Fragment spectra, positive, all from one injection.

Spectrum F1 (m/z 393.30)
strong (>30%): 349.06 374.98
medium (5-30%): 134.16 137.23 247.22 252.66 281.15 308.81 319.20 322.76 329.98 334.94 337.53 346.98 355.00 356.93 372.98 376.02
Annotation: Best ion formula, uncertain: C22H42NaO4+. The call may need more than this one scan. Retention time: 442 s. CE 35.

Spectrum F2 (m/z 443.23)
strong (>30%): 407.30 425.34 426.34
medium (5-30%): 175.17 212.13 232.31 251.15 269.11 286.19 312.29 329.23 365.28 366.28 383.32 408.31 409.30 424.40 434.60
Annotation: Best ion formula, uncertain: C20H35N4O5S+. The call may need more than this one scan. Retention time: 1700 s. CE 35.

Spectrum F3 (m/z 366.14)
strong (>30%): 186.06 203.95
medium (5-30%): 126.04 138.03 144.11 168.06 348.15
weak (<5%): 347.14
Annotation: Best ion formula, uncertain: C14H24NO10+. The call may need more than this one scan. Retention time: 1835 s. CE 35.

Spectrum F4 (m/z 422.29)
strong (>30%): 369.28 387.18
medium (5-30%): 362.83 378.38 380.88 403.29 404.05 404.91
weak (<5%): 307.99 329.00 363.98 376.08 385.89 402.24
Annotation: Best ion formula, uncertain: C24H40NO5+. The call may need more than this one scan. Retention time: 3323 s. CE 35.

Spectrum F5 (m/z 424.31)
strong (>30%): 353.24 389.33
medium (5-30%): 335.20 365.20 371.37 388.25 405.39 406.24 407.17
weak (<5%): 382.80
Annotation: Best ion formula, uncertain: C24H42NO5+. The call may need more than this one scan. Retention time: 3345 s. CE 35.

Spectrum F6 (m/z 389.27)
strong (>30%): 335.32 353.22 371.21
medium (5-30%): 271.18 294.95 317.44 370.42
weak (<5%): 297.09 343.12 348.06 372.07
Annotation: Best ion formula, uncertain: C24H37O4+. The call may need more than this one scan. Retention time: 3350 s. CE 35.

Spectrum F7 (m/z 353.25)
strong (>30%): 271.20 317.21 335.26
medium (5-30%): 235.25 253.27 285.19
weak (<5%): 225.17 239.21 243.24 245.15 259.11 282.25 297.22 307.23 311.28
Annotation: Best ion formula, uncertain: C24H33O2+. The call may need more than this one scan. Retention time: 3352 s. CE 35.

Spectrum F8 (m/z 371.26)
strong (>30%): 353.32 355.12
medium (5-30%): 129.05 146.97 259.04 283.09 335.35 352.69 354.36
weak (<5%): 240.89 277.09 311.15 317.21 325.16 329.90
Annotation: Best ion formula, uncertain: C24H35O3+. The call may need more than this one scan. Retention time: 3355 s. CE 35.

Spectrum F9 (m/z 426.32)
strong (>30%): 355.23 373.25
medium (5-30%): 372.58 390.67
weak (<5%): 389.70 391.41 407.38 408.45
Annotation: Best ion formula, uncertain: C24H44NO5+. The call may need more than this one scan. Retention time: 3501 s. CE 35.

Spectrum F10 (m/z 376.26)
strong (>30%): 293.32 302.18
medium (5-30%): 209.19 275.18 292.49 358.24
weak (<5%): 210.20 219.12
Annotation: Best ion formula, uncertain: C21H34N3O3+. The call may need more than this one scan. Retention time: 3507 s. CE 35.

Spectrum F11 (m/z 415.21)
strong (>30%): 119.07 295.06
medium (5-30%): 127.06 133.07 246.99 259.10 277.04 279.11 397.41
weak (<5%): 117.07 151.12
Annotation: Best ion formula, uncertain: C24H31O6+. The call may need more than this one scan. Estimated probability 0.82. Retention time: 3519 s. CE 35.

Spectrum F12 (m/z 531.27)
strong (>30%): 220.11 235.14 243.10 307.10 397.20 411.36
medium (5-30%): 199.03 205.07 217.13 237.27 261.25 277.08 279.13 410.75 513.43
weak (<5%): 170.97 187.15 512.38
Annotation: Best ion formula, uncertain: C30H31N10+. The call may need more than this one scan. Estimated probability 0.52. Retention time: 3521 s. CE 35.
Possible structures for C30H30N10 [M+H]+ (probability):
Tris(benzyltriazolylmethyl)amine, c1ccc(Cn2cc(CN(Cc3cn(Cc4ccccc4)nn3)Cc3cn(Cc4ccccc4)nn3)nn2)cc1 (0.35)
other (0.65)

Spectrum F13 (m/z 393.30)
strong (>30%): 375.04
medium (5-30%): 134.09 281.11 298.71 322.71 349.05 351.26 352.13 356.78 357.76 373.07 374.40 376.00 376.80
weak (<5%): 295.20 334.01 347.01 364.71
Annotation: Best ion formula, uncertain: C22H42NaO4+. The call may need more than this one scan. Retention time: 3711 s. CE 35.

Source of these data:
Source: Homo sapiens
Acquired on: Thermo LTQ XL
Material: sweat
Treatment: exercise on treadmill
Method: gel loaded with 2ug_Protein
Fraction: gel slice H
This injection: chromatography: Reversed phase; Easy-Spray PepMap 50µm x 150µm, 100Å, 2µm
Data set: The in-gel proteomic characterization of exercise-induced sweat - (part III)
